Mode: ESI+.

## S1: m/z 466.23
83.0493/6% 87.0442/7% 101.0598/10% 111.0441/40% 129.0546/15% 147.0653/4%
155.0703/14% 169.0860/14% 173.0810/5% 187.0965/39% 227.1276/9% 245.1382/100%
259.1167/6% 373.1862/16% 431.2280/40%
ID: Small ions: 173.0810 C8H13O4+, 155.0703 C8H11O3+, 129.0546 C6H9O3+, 111.0441 C6H7O2+, 101.0598 C5H9O2+, 87.0442 C4H7O2+, 83.0493 C5H7O+. Formula: undetermined. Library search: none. Retention time: 439 s.

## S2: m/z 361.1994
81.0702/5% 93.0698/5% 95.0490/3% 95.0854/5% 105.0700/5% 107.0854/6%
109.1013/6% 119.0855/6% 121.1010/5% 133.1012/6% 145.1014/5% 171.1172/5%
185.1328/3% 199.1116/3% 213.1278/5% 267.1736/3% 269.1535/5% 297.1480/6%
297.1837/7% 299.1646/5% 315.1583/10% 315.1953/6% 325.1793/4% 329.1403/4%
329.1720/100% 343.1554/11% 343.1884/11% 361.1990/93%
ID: Small ions: 145.1014 C11H13+, 133.1012 C10H13+, 121.1010 C9H13+, 119.0855 C9H11+, 109.1013 C8H13+, 107.0854 C8H11+, 105.0700 C8H9+, 81.0702 C6H9+. Formula: undetermined. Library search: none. Retention time: 440 s.

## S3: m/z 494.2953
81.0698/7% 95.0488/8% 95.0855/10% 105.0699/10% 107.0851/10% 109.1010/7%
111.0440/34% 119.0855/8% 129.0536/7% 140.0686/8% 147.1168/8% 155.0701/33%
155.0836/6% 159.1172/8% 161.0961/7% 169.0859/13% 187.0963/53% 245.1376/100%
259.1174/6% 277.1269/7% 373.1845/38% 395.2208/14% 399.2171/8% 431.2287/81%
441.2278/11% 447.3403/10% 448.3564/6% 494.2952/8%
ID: Small ions: 159.1172 C12H15+, 155.0701 C8H11O3+, 147.1168 C11H15+, 119.0855 C9H11+, 111.0440 C6H7O2+, 109.1010 C8H13+, 107.0851 C8H11+, 105.0699 C8H9+, 95.0855 C7H11+, 81.0698 C6H9+. Formula: undetermined. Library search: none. Retention time: 438 s.

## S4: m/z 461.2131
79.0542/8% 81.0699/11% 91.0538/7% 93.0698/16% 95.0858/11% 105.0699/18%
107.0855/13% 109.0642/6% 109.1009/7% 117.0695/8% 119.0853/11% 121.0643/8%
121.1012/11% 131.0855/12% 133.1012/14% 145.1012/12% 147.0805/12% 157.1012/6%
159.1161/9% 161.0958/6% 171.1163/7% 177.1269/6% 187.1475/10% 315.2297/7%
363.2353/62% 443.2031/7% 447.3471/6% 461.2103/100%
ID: Small ions: 171.1163 C13H15+, 157.1012 C12H13+, 145.1012 C11H13+, 133.1012 C10H13+, 131.0855 C10H11+, 121.1012 C9H13+, 119.0853 C9H11+, 117.0695 C9H9+, 109.1009 C8H13+, 107.0855 C8H11+, 105.0699 C8H9+, 95.0858 C7H11+, 93.0698 C7H9+, 91.0538 C7H7+, 81.0699 C6H9+, 79.0542 C6H7+. Formula: undetermined. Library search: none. Retention time: 429 s.

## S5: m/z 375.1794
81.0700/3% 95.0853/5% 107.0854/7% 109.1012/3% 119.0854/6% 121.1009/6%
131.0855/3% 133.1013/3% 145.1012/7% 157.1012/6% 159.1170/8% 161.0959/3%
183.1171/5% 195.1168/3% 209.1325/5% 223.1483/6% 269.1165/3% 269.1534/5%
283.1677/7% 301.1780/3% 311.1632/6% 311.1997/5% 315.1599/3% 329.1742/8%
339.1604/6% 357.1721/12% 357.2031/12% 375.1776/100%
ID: Small ions: 159.1170 C12H15+, 157.1012 C12H13+, 145.1012 C11H13+, 133.1013 C10H13+, 131.0855 C10H11+, 121.1009 C9H13+, 119.0854 C9H11+, 109.1012 C8H13+, 107.0854 C8H11+, 95.0853 C7H11+, 81.0700 C6H9+. Formula: undetermined. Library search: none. Retention time: 425 s.

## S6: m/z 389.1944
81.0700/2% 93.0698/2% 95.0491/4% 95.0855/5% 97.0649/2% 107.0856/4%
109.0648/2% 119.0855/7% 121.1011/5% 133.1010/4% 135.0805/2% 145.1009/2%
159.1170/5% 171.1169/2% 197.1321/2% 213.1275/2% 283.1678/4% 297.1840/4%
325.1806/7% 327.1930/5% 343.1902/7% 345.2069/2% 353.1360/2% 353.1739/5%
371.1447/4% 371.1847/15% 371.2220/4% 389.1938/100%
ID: Small ions: 171.1169 C13H15+, 159.1170 C12H15+, 145.1009 C11H13+, 135.0805 C9H11O+, 133.1010 C10H13+, 121.1011 C9H13+, 119.0855 C9H11+, 109.0648 C7H9O+, 107.0856 C8H11+, 97.0649 C6H9O+, 95.0855 C7H11+, 95.0491 C6H7O+, 93.0698 C7H9+, 81.0700 C6H9+. Formula: undetermined. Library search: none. Retention time: 432 s.

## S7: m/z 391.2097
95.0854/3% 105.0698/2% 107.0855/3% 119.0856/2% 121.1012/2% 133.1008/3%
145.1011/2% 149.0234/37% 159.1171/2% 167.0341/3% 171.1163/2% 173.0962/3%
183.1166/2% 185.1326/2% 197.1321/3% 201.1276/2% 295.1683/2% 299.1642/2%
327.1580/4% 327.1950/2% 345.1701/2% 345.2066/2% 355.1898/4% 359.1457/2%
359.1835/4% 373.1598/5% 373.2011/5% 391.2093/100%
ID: Small ions: 171.1163 C13H15+, 159.1171 C12H15+, 145.1011 C11H13+, 133.1008 C10H13+, 121.1012 C9H13+, 119.0856 C9H11+, 107.0855 C8H11+, 105.0698 C8H9+, 95.0854 C7H11+. Formula: undetermined. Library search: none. Retention time: 426 s.

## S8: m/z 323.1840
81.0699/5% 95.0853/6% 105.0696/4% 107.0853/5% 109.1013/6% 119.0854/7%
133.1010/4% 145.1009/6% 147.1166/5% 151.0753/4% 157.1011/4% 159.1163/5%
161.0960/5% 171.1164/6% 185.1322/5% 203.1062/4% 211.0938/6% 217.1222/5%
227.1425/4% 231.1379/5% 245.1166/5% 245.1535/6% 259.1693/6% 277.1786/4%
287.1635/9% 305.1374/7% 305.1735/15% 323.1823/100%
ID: Small ions: 171.1164 C13H15+, 159.1163 C12H15+, 157.1011 C12H13+, 147.1166 C11H15+, 145.1009 C11H13+, 133.1010 C10H13+, 119.0854 C9H11+, 109.1013 C8H13+, 107.0853 C8H11+, 105.0696 C8H9+, 95.0853 C7H11+, 81.0699 C6H9+. Formula: undetermined. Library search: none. Retention time: 436 s.

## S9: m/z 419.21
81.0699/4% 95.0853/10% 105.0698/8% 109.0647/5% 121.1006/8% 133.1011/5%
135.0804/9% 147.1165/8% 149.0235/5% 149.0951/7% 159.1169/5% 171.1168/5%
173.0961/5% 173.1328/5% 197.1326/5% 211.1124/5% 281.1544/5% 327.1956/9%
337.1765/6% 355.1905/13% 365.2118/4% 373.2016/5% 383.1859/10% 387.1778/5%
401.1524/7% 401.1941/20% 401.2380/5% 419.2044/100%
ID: Small ions: 173.1328 C13H17+, 171.1168 C13H15+, 159.1169 C12H15+, 147.1165 C11H15+, 135.0804 C9H11O+, 133.1011 C10H13+, 121.1006 C9H13+, 109.0647 C7H9O+, 105.0698 C8H9+, 95.0853 C7H11+, 81.0699 C6H9+. Formula: undetermined. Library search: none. Retention time: 422 s.

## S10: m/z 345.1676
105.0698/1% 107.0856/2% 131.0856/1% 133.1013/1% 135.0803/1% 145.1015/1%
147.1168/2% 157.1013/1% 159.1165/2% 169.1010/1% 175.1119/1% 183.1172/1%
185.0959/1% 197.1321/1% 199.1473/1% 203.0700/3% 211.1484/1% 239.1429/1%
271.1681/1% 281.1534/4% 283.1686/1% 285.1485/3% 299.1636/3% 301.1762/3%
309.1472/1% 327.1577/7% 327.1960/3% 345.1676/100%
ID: Small ions: 169.1010 C13H13+, 159.1165 C12H15+, 157.1013 C12H13+, 147.1168 C11H15+, 145.1015 C11H13+, 135.0803 C9H11O+, 133.1013 C10H13+, 131.0856 C10H11+, 107.0856 C8H11+, 105.0698 C8H9+. Formula: undetermined. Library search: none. Retention time: 426 s.

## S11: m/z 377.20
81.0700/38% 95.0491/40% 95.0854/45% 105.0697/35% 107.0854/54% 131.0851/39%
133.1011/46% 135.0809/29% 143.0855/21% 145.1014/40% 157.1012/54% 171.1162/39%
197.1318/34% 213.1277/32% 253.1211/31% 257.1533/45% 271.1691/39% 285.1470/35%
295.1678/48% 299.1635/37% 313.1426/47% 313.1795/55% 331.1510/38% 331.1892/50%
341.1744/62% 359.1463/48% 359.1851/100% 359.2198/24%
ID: Small ions: 171.1162 C13H15+, 157.1012 C12H13+, 145.1014 C11H13+, 143.0855 C11H11+, 135.0809 C9H11O+, 133.1011 C10H13+, 131.0851 C10H11+, 107.0854 C8H11+, 105.0697 C8H9+, 95.0854 C7H11+, 95.0491 C6H7O+, 81.0700 C6H9+. Formula: undetermined. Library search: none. Retention time: 431 s.

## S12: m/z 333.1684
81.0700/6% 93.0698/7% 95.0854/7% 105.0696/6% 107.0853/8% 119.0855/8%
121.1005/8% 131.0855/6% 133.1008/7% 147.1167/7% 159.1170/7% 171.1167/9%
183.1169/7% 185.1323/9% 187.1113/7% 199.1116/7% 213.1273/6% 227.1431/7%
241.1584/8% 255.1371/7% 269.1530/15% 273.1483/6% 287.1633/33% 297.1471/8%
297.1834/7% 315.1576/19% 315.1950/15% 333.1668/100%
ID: Small ions: 171.1167 C13H15+, 159.1170 C12H15+, 147.1167 C11H15+, 133.1008 C10H13+, 131.0855 C10H11+, 121.1005 C9H13+, 119.0855 C9H11+, 107.0853 C8H11+, 105.0696 C8H9+, 95.0854 C7H11+, 93.0698 C7H9+, 81.0700 C6H9+. Formula: undetermined. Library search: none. Retention time: 427 s.

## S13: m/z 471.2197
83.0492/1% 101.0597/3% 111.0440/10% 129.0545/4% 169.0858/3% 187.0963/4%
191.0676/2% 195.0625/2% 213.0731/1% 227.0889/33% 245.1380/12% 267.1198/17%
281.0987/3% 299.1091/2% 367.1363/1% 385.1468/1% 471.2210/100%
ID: Small ions: 129.0545 C6H9O3+, 111.0440 C6H7O2+, 101.0597 C5H9O2+. Formula: undetermined. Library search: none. Retention time: 436 s.

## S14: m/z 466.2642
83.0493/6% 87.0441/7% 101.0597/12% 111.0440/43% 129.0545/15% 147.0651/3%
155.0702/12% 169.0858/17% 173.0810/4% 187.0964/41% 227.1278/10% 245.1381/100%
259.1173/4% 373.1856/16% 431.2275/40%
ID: Small ions: 155.0702 C8H11O3+, 129.0545 C6H9O3+, 111.0440 C6H7O2+, 101.0597 C5H9O2+, 87.0441 C4H7O2+, 83.0493 C5H7O+. Formula: undetermined. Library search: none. Retention time: 438 s.

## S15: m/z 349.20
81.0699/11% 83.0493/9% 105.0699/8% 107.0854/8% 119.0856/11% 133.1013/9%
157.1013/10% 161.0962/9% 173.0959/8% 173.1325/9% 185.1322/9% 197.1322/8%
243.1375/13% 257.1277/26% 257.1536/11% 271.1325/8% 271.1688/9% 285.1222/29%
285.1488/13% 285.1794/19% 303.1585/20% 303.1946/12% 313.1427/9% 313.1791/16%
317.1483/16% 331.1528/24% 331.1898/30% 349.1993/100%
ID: Small ions: 173.1325 C13H17+, 157.1013 C12H13+, 133.1013 C10H13+, 119.0856 C9H11+, 107.0854 C8H11+, 105.0699 C8H9+, 83.0493 C5H7O+, 81.0699 C6H9+. Formula: undetermined. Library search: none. Retention time: 426 s.

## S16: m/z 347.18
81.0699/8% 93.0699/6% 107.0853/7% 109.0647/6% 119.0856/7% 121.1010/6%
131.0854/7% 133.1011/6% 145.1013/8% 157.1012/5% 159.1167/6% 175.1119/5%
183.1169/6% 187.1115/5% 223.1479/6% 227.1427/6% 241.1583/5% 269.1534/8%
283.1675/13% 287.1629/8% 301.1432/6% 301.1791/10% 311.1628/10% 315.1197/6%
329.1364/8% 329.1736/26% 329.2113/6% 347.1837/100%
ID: Likely calcium adduct ion: CaC15H33NO3S+. Retention time: 440 s.

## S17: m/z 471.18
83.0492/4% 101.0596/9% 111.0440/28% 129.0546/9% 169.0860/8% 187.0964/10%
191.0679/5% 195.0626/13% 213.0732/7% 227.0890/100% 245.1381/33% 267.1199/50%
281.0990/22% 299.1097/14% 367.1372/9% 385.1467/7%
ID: Small ions: 129.0546 C6H9O3+, 111.0440 C6H7O2+, 101.0596 C5H9O2+. Formula: undetermined. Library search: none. Retention time: 438 s.

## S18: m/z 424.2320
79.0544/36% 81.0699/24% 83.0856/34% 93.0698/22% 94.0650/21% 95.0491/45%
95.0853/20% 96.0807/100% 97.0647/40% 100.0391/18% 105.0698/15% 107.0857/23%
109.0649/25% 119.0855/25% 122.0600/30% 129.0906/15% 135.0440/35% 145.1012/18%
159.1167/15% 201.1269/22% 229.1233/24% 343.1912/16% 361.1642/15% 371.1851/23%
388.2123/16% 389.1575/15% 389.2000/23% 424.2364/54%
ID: Small ions: 159.1167 C12H15+, 145.1012 C11H13+, 122.0600 C7H8NO+, 119.0855 C9H11+, 109.0649 C7H9O+, 107.0857 C8H11+, 105.0698 C8H9+, 100.0391 C4H6NO2+, 97.0647 C6H9O+, 96.0807 C6H10N+, 95.0853 C7H11+, 95.0491 C6H7O+, 94.0650 C6H8N+, 93.0698 C7H9+, 83.0856 C6H11+, 81.0699 C6H9+, 79.0544 C6H7+. Formula: undetermined. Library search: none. Retention time: 423 s.

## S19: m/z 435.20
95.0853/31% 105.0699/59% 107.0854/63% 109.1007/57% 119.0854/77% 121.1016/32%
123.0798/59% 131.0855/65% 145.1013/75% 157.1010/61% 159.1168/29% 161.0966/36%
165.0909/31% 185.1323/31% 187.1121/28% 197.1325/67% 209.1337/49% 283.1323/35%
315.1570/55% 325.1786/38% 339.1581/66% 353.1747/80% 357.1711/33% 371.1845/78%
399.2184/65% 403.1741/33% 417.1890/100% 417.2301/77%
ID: Small ions: 159.1168 C12H15+, 157.1010 C12H13+, 145.1013 C11H13+, 131.0855 C10H11+, 121.1016 C9H13+, 119.0854 C9H11+, 109.1007 C8H13+, 107.0854 C8H11+, 105.0699 C8H9+, 95.0853 C7H11+. Formula: undetermined. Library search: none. Retention time: 428 s.

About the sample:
Source given for the study: environmental samples
Mass spectrometer: Q Exactive
Sample metadata: extract: PPL solid phase extraction; material: coral reef seawater dissolved organic matter; setting: coral reef
Study: Coral Reef DOM - HRAMP
Keywords: Coral reef, DOM, Dissolved Organic Matter, Environmental Metabolomics
